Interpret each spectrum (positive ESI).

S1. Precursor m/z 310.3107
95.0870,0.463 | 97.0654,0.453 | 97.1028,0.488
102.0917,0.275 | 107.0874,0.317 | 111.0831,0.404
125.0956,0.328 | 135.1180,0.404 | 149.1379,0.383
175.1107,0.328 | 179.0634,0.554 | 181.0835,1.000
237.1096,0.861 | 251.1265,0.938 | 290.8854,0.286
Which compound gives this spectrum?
Tentative composition C20H40NO+. Possibly formed in the source. Much of the strong signal is not assigned to this ion. It comes off at 9.2 min.

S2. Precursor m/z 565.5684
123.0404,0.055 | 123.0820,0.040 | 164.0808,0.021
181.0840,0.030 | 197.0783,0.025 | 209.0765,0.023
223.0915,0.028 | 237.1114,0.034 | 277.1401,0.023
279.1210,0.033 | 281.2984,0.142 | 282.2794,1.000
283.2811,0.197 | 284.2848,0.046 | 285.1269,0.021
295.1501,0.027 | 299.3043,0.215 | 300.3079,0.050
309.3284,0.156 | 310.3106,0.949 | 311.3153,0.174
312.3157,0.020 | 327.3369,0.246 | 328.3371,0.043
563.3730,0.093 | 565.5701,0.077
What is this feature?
C36H73N2O2+; most likely C36H72N2O2 as [M+H]+. No structure assigned. This scan alone may not settle the call. It comes off at 9.2 min.
Possible structures for C36H72N2O2 [M+H]+ (probability): N-[2-(hexadecanoylamino)ethyl]octadecanamide, CCCCCCCCCCCCCCCCCC(=O)NCCNC(=O)CCCCCCCCCCCCCCC (27%); N-[4-(hexadecanoylamino)butyl]hexadecanamide, CCCCCCCCCCCCCCCC(=O)NCCCCNC(=O)CCCCCCCCCCCCCCC (13%); something else (60%)
Peaks: 282.2794 = C18H36NO+; 309.3284 = C20H41N2+; 310.3106 = C20H40NO+; 327.3369 = C20H43N2O+; 565.5701 = C36H73N2O2+ precursor

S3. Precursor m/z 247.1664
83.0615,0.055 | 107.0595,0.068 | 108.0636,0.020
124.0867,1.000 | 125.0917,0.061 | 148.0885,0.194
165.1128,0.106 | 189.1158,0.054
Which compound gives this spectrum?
Tentative composition C12H19N6+. The call may need more than this one scan. It comes off at 10.7 min.
Peaks: 83.0615 = C4H7N2+; 124.0867 = C6H10N3+

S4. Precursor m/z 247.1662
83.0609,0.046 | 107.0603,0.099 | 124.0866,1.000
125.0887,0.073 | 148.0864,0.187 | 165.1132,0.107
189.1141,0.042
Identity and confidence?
Tentative composition C12H19N6+. It comes off at 9.6 min.
Peaks: 83.0609 = C4H7N2+; 107.0603 = C6H7N2+; 124.0866 = C6H10N3+; 148.0864 = C8H10N3+; 165.1132 = C8H13N4+; 189.1141 = C10H13N4+

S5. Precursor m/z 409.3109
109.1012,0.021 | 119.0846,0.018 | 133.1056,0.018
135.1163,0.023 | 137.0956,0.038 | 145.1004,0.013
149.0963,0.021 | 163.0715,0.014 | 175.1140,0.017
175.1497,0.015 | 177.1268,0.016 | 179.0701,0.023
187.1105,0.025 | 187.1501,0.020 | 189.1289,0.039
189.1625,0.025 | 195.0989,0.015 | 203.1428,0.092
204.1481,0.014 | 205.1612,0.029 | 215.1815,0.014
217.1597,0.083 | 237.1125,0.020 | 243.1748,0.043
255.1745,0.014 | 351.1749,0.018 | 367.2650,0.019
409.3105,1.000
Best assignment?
C28H41O2+; most likely C28H40O2 as [M+H]+. No structure assigned. It comes off at 7.7 min.

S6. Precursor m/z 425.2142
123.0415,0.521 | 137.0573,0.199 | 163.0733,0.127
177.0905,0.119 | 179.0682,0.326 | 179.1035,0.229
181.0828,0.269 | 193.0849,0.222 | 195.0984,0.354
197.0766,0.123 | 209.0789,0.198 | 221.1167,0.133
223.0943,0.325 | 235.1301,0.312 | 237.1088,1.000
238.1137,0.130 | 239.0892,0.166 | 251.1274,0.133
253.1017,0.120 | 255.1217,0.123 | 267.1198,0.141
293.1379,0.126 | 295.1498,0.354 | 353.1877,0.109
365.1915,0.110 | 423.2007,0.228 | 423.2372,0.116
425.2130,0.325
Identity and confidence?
C20H34NaO8+; most likely C20H34O8 as [M+Na]+. No structure assigned. It comes off at 10.6 min.
Peaks: 123.0415 = C5H8NaO2+; 137.0573 = C6H10NaO2+; 163.0733 = C8H12NaO2+; 177.0905 = C11H13O2+; 179.0682 = C8H12NaO3+; 193.0849 = C9H14NaO3+; 195.0984 = C9H16NaO3+; 209.0789 = C9H14NaO4+; 221.1167 = C13H17O3+; 223.0943 = C10H16NaO4+; 235.1301 = C12H20NaO3+; 239.0892 = C10H16NaO5+; 251.1274 = C14H19O4+; 255.1217 = C11H20NaO5+; 267.1198 = C12H20NaO5+; 293.1379 = C14H22NaO5+; 425.2130 = C20H34NaO8+ precursor

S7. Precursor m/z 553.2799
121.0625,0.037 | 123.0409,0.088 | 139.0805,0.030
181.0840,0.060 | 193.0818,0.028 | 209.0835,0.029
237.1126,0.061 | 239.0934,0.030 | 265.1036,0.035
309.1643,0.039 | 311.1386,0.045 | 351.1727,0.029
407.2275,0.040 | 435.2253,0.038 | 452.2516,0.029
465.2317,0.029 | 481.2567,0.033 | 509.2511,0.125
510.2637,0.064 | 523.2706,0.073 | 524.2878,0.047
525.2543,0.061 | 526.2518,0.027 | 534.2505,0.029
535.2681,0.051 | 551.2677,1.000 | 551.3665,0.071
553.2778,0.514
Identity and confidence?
Tentative composition C30H42NaO8+. This scan alone may not settle the call. Much of the strong signal is not assigned to this ion. It comes off at 7.6 min.

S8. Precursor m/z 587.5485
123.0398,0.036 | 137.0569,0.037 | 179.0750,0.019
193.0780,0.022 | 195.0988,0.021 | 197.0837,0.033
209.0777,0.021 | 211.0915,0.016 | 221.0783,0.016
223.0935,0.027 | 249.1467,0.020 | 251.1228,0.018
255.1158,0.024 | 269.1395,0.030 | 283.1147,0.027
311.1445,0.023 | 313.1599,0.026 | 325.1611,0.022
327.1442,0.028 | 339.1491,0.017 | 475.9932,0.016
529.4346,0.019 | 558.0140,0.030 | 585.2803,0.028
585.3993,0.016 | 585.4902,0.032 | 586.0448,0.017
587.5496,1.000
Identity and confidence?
Tentative composition C36H72N2NaO2+. This ion alone may not settle the call. It comes off at 9.3 min.

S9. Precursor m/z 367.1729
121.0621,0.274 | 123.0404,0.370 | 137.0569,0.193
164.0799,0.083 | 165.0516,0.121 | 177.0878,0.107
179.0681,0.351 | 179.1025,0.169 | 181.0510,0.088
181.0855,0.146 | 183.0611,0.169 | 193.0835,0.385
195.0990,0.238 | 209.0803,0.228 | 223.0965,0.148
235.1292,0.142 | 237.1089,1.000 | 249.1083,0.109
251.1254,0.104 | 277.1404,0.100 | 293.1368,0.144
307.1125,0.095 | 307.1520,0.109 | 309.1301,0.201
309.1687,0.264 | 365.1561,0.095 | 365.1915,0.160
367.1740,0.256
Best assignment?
C17H28NaO7+; most likely C17H28O7 as [M+Na]+. No structure assigned. This scan alone may not settle the call. It comes off at 10.4 min.
Peaks: 121.0621 = C6H10NaO+; 137.0569 = C6H10NaO2+; 165.0516 = C7H10NaO3+; 179.0681 = C8H12NaO3+; 181.0855 = C10H13O3+; 193.0835 = C9H14NaO3+; 195.0990 = C9H16NaO3+; 209.0803 = C11H13O4+; 223.0965 = C12H15O4+; 237.1089 = C11H18NaO4+; 251.1254 = C12H20NaO4+; 277.1404 = C14H22NaO4+; 293.1368 = C14H22NaO5+; 307.1520 = C15H24NaO5+; 309.1301 = C14H22NaO6+; 367.1740 = C17H28NaO7+ precursor

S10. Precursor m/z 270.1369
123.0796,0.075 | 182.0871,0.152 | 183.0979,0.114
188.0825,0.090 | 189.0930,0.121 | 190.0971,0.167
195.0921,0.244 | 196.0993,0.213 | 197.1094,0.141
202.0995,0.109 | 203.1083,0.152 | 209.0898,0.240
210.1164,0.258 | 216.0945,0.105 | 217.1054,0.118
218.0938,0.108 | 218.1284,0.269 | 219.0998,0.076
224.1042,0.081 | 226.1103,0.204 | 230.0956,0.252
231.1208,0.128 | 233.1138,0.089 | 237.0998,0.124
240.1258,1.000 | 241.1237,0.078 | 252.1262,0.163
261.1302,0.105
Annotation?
Mass differences fit H2O to 252.1262, CH2O to 240.1258, C2H4O2 to 210.1164. It comes off at 7.9 min.

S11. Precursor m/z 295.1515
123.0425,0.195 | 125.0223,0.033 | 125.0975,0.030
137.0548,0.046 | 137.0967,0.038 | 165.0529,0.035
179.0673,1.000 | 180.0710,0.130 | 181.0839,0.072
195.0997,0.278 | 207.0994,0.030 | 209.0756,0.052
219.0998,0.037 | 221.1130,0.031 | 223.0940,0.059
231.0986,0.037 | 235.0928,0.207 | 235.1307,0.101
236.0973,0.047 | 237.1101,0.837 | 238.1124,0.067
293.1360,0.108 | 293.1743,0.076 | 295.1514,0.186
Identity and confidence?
Tentative composition C14H24NaO5+. It comes off at 10.3 min.
Possible structures for C14H24O5 [M+Na]+ (probability): 1,2-bis[(4S)-2,2-dimethyl-1,3-dioxolan-4-yl]but-3-en-2-ol, C=CC(O)(CC1COC(C)(C)O1)C1COC(C)(C)O1 (16%); something else (84%)
Peaks: 123.0425 = C5H8NaO2+; 179.0673 = C8H12NaO3+; 181.0839 = C8H14NaO3+; 195.0997 = C9H16NaO3+; 223.0940 = C10H16NaO4+; 235.1307 = C12H20NaO3+; 237.1101 = C11H18NaO4+; 295.1514 = C14H24NaO5+ precursor

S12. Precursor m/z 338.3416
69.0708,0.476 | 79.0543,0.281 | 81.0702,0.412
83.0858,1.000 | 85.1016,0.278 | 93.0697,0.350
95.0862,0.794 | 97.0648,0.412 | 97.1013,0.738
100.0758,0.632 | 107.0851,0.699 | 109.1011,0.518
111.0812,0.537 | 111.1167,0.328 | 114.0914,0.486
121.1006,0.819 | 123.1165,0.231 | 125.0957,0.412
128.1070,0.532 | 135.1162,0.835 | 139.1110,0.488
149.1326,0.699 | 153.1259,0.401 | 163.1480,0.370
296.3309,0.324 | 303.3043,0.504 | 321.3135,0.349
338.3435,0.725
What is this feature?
C22H44NO+; most likely C22H43NO as [M+H]+. No structure assigned. Class: Fatty Acyls. It comes off at 9.6 min.
Peaks: 69.0708 = C5H9+; 79.0543 = C6H7+; 81.0702 = C6H9+; 83.0858 = C6H11+; 85.1016 = C6H13+; 93.0697 = C7H9+; 95.0862 = C7H11+; 97.0648 = C6H9O+; 97.1013 = C7H13+; 100.0758 = C5H10NO+; 107.0851 = C8H11+; 109.1011 = C8H13+; 111.0812 = C7H11O+; 111.1167 = C8H15+; 114.0914 = C6H12NO+; 121.1006 = C9H13+; 123.1165 = C9H15+; 125.0957 = C8H13O+; 128.1070 = C7H14NO+; 135.1162 = C10H15+; 149.1326 = C11H17+; 163.1480 = C12H19+; 296.3309 = C20H42N+; 303.3043 = C22H39+; 338.3435 = C22H44NO+ precursor

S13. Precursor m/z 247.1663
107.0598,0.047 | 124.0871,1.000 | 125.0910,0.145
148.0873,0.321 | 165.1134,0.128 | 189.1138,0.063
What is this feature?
Tentative composition C12H19N6+. It comes off at 8.6 min.
Peaks: 107.0598 = C6H7N2+; 124.0871 = C6H10N3+; 148.0873 = C8H10N3+; 165.1134 = C8H13N4+; 189.1138 = C10H13N4+

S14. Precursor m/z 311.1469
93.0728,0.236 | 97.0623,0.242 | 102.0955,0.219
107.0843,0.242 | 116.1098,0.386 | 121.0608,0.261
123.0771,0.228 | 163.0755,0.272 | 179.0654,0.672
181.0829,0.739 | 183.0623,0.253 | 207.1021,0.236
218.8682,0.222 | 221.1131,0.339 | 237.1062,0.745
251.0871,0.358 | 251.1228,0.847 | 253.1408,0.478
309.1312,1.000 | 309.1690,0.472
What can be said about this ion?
Tentative composition C14H24NaO6+. The call may need more than this one scan. It comes off at 9.3 min.

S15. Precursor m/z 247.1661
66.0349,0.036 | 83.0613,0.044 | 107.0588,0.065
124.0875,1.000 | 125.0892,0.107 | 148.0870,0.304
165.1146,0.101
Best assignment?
Tentative composition C12H19N6+. It comes off at 9.1 min.
Peaks: 83.0613 = C4H7N2+; 124.0875 = C6H10N3+; 148.0870 = C8H10N3+; 165.1146 = C8H13N4+

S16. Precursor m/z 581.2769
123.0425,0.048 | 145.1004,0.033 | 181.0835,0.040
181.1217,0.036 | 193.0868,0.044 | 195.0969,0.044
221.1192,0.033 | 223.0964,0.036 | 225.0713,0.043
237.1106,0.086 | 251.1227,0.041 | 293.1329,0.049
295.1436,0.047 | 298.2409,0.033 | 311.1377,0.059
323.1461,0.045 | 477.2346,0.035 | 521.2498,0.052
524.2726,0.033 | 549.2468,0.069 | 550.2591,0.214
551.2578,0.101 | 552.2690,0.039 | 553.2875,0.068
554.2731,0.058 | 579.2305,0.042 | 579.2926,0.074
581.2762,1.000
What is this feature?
Tentative composition C34H37N4O5+. It comes off at 8.4 min.

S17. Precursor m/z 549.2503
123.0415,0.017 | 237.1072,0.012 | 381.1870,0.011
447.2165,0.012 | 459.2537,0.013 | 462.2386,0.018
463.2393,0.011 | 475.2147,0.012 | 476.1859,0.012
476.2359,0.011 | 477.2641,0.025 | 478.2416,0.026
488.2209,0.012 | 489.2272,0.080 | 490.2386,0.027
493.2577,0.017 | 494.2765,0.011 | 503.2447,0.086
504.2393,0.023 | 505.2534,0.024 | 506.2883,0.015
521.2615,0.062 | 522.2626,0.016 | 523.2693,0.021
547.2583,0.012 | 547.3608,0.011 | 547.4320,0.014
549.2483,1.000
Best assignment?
Mass differences fit CH2O2 to 503.2447. It comes off at 8.4 min.

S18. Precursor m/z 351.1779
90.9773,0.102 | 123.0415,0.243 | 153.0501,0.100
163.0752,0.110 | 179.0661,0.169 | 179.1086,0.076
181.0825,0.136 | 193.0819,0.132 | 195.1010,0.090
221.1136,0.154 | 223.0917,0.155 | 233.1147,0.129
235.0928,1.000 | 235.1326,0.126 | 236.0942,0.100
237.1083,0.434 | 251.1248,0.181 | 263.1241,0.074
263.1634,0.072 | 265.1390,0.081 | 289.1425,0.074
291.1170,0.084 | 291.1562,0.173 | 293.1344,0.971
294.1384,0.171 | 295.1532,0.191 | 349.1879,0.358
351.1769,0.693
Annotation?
Tentative composition C17H28NaO6+. This scan alone may not settle the call. It comes off at 10.3 min.

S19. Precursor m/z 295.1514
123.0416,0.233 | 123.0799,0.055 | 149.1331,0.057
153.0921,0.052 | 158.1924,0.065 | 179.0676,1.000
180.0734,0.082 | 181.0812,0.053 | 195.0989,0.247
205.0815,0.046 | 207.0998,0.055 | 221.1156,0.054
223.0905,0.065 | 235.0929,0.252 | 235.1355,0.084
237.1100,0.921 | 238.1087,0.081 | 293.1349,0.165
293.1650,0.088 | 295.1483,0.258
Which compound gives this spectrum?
Tentative composition C14H24NaO5+. It comes off at 9.7 min.
Possible structures for C14H24O5 [M+Na]+ (probability): 1,2-bis[(4S)-2,2-dimethyl-1,3-dioxolan-4-yl]but-3-en-2-ol, C=CC(O)(CC1COC(C)(C)O1)C1COC(C)(C)O1 (16%); something else (84%)
Peaks: 123.0416 = C5H8NaO2+; 123.0799 = C8H11O+; 149.1331 = C11H17+; 153.0921 = C9H13O2+; 179.0676 = C8H12NaO3+; 195.0989 = C9H16NaO3+; 207.0998 = C10H16NaO3+; 221.1156 = C11H18NaO3+; 237.1100 = C11H18NaO4+

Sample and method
Source: Rhinoceros unicornis
Instrument: maXis
Study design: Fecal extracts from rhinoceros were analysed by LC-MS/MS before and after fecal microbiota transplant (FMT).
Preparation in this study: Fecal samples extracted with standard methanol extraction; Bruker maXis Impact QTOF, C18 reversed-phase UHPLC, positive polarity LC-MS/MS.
Extract: methanol
Material: feces
Method: maXis C18 UHPLC positive
Data set: SD Zoo - Rhino FMT - Maxis
Accession: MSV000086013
